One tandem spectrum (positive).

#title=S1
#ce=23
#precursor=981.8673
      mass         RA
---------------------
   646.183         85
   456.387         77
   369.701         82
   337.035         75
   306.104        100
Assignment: Best ion formula, uncertain: C63H114NO6+. The selected precursor is its M+1 isotope peak. Retention time: 16.0 min.

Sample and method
Organism: Homo sapiens
Instrument: Thermo Orbitrap Exploris 240
Material: cultured fibroblast cells
Treatment: mock infection
Time: 48 hours post infection
Strain: HFF-hTERT fibroblasts
Run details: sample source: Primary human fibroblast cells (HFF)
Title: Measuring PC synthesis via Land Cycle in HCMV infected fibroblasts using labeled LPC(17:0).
